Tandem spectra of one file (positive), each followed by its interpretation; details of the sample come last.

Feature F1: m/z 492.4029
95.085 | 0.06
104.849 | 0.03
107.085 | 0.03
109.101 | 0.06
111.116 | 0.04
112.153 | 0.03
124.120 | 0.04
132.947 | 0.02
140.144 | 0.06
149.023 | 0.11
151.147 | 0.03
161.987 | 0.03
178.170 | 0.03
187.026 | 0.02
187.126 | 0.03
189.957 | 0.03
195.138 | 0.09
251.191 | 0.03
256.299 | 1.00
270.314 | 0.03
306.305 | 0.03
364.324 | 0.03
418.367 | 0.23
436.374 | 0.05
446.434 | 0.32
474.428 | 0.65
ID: Small ions: 109.101 C8H13+, 95.085 C7H11+. Formula: undetermined. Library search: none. RT = 49.0 min

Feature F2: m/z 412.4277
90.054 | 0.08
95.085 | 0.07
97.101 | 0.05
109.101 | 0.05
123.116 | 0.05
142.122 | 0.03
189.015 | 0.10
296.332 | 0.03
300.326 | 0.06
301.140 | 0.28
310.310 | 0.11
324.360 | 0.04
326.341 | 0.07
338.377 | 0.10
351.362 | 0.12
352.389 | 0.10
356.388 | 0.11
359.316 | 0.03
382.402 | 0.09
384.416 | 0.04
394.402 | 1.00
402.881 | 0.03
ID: Small ions: 109.101 C8H13+, 95.085 C7H11+, 90.054 C3H8NO2+. Formula: undetermined. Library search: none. RT = 49.0 min

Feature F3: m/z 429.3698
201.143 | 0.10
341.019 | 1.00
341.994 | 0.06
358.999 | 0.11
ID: Likely siloxane background ion. This scan alone may not settle the call. Estimated probability 0.93. RT = 49.4 min

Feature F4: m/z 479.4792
93.069 | 0.02
95.085 | 0.52 (C7H11+)
97.100 | 0.68 (C7H13+)
107.085 | 0.05 (C8H11+)
109.101 | 1.00 (C8H13+)
111.116 | 0.59 (C8H15+)
121.101 | 0.07 (C9H13+)
123.116 | 0.73 (C9H15+)
125.132 | 0.18 (C9H17+)
127.111 | 0.14 (C8H15O+)
135.116 | 0.07 (C10H15+)
137.132 | 0.46 (C10H17+)
139.148 | 0.03
140.143 | 0.06
149.132 | 0.13 (C11H17+)
151.147 | 0.51 (C11H19+)
163.147 | 0.06 (C12H19+)
165.163 | 0.15 (C12H21+)
177.163 | 0.06 (C13H21+)
179.179 | 0.07 (C13H23+)
191.179 | 0.07 (C14H23+)
193.194 | 0.06 (C14H25+)
207.208 | 0.03
233.225 | 0.02
235.242 | 0.02
367.108 | 0.32
367.272 | 0.02
423.170 | 0.21
423.337 | 0.19
ID: Tentatively the lipid FA 32:1 (C32H62O2, [M+H]+). This scan alone may not settle the call. Estimated probability 0.54. RT = 49.5 min

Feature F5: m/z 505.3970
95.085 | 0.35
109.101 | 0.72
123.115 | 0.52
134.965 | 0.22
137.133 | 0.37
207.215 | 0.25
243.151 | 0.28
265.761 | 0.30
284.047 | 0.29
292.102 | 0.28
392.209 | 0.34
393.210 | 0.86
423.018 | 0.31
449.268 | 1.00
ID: Best ion formula, uncertain: C30H53N2O4+. This scan alone may not settle the call. RT = 49.8 min

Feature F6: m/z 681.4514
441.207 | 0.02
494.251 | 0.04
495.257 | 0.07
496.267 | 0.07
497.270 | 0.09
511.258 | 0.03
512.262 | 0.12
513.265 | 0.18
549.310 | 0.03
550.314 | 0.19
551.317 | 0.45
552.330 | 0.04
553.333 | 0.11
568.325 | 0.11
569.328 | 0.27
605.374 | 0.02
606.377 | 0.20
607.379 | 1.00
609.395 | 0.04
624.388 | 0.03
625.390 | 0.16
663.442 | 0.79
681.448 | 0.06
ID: Neutral losses: H2O to 663.442, C4H8 to 625.390. Formula candidates: C38H65O10+, score 0.82. Top candidate: [M+H]+ of C38H64O10. If C38H65O10+: fragments: 663.442 C38H63O9+, 625.390 C34H57O10+, 607.379 C34H55O9+, 569.328 C30H49O10+, 553.333 C30H49O9+, 551.317 C30H47O9+, 513.265 C26H41O10+, 497.270 C26H41O9+, 495.257 C26H39O9+. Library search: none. RT = 49.9 min

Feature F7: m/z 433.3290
95.085 | 0.04 (C7H11+)
97.100 | 0.03
98.983 | 0.04
107.085 | 0.03
109.100 | 0.06 (C8H13+)
111.116 | 0.05 (C8H15+)
121.028 | 0.03
123.116 | 0.07 (C9H15+)
137.132 | 0.05 (C10H17+)
139.110 | 0.03
149.023 | 0.13 (C8H5O3+)
149.059 | 1.00 (C9H9O2+)
150.062 | 0.07
151.042 | 0.05
343.014 | 0.10
344.013 | 0.06
345.011 | 0.21
361.025 | 0.06
362.024 | 0.03
363.023 | 0.15
ID: Best ion formula, uncertain: C27H45O4+. Estimated probability 0.51. RT = 50.0 min

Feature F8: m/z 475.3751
95.085 | 0.11 (C7H11+)
97.064 | 0.03
97.100 | 0.09 (C7H13+)
107.085 | 0.04
109.101 | 0.13 (C8H13+)
111.080 | 0.03
111.116 | 0.05 (C8H15+)
119.085 | 0.03
121.101 | 0.09 (C9H13+)
123.080 | 0.07 (C8H11O+)
123.116 | 0.13 (C9H15+)
125.095 | 0.03
125.132 | 0.04
135.080 | 0.06 (C9H11O+)
135.116 | 0.04
137.095 | 0.04 (C9H13O+)
137.132 | 0.08 (C10H17+)
139.075 | 0.03
147.115 | 0.02
149.023 | 0.97 (C8H5O3+)
149.060 | 0.05 (C9H9O2+)
149.132 | 0.05 (C11H17+)
151.148 | 0.05 (C11H19+)
153.090 | 0.03
161.095 | 0.02
163.111 | 0.02
163.148 | 0.06 (C12H19+)
165.164 | 0.02
167.034 | 0.03
181.122 | 0.02
191.178 | 0.02
195.136 | 0.02
307.108 | 0.05
363.170 | 0.20
417.409 | 0.03
419.232 | 1.00
ID: Ion formula C30H51O4+; adduct and structure open. Estimated probability 0.90. RT = 50.1 min

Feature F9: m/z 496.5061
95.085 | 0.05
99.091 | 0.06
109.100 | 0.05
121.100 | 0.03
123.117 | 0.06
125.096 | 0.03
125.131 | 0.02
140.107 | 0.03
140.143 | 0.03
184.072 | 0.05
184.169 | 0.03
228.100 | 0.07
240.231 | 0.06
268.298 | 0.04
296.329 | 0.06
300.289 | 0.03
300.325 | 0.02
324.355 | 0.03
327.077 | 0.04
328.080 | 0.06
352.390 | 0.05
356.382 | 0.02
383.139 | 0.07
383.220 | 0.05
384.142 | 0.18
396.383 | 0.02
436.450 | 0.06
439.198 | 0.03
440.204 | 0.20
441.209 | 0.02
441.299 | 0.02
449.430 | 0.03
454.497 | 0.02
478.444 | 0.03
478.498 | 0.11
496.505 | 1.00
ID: Best ion formula, uncertain: C32H66NO2+. This scan alone may not settle the call. RT = 50.2 min

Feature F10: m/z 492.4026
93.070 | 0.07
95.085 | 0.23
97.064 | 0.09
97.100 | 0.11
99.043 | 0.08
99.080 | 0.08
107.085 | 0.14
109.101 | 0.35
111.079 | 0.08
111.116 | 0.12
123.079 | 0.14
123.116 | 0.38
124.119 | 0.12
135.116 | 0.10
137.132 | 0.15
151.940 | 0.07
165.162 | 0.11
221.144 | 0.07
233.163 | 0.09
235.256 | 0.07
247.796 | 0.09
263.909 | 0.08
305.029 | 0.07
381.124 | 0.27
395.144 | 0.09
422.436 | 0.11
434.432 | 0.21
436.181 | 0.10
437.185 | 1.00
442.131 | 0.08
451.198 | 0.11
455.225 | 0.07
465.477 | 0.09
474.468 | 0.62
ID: Best ion formula, uncertain: C30H54NO4+. RT = 50.2 min

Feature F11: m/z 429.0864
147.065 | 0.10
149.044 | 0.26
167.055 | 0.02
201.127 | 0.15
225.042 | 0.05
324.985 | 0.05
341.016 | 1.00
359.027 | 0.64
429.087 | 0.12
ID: Likely siloxane background ion. Estimated probability 0.95. RT = 50.3 min

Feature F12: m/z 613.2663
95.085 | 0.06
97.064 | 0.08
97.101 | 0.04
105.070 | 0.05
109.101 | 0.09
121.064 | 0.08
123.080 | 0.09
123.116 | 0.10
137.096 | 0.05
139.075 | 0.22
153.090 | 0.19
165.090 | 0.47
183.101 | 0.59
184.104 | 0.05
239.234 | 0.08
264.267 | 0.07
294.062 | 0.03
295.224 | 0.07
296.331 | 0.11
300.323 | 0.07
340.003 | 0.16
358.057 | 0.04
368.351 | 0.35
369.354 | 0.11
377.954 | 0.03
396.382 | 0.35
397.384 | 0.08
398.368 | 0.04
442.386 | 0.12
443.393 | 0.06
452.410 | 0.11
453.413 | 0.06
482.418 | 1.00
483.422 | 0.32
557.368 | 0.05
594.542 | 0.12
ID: Small ions: 123.116 C9H15+, 123.080 C8H11O+, 109.101 C8H13+, 95.085 C7H11+. Formula: undetermined. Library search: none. RT = 50.5 min

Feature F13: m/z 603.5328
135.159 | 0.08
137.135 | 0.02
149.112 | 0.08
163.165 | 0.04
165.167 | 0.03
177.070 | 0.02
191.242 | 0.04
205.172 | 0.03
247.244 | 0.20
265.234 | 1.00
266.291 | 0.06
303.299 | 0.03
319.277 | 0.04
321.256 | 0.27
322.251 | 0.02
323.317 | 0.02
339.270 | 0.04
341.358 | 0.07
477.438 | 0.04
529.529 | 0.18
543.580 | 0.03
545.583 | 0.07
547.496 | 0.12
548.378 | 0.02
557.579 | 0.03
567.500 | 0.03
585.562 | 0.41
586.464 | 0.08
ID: Best ion formula, uncertain: C39H71O4+. This scan alone may not settle the call. RT = 51.0 min

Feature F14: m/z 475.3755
95.085 | 0.07 (C7H11+)
97.101 | 0.06 (C7H13+)
107.085 | 0.04
109.101 | 0.11 (C8H13+)
111.079 | 0.03
111.116 | 0.05 (C8H15+)
121.101 | 0.05 (C9H13+)
123.116 | 0.10 (C9H15+)
125.095 | 0.02
135.080 | 0.02
135.116 | 0.04
137.095 | 0.03
137.132 | 0.05 (C10H17+)
139.110 | 0.02
147.116 | 0.02
149.023 | 1.00 (C8H5O3+)
149.060 | 0.03
149.133 | 0.02
151.147 | 0.03
153.091 | 0.02
163.148 | 0.03
165.163 | 0.03
174.090 | 0.03
177.163 | 0.02
192.101 | 0.05
307.108 | 0.09
363.170 | 0.18
419.232 | 0.39
ID: Likely formula C30H50O4 ([M+H]+, ion C30H51O4+). Estimated probability 0.90. RT = 51.1 min.
Possible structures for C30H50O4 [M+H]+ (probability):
- 0.08 Diundecyl phthalate, CCCCCCCCCCCOC(=O)c1ccccc1C(=O)OCCCCCCCCCCC
- 0.06 2-docosoxycarbonylbenzoic acid, CCCCCCCCCCCCCCCCCCCCCCOC(=O)c1ccccc1C(=O)O
- 0.86 other

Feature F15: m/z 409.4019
109.127 | 0.02
111.112 | 0.04
123.098 | 0.05
157.146 | 0.02
185.114 | 0.02
191.216 | 0.02
213.201 | 0.03
241.218 | 0.04
255.243 | 0.04
267.244 | 0.03
269.209 | 0.07
279.277 | 0.03
283.260 | 0.08
293.282 | 0.02
297.264 | 0.07
311.173 | 0.07
325.253 | 0.05
339.398 | 0.06 (C24H51+ (C3H2O2 lost))
351.410 | 0.05
353.396 | 0.07
359.368 | 0.02
367.437 | 0.05
373.364 | 0.11
377.406 | 0.04
391.393 | 1.00 (C27H51O+ (H2O lost))
392.348 | 0.11
ID: Likely formula C27H52O2 ([M+H]+, ion C27H53O2+). Estimated probability 0.81. RT = 51.3 min

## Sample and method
Organism or sample type: Homo sapiens
Mass spectrometer: LTQ Orbitrap Velos
Treatment: icMERS-CoV infection
Time: 36 h
Material: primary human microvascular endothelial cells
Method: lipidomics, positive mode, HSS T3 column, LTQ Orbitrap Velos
Extract: MPLEx chloroform phase (lipids)
Study: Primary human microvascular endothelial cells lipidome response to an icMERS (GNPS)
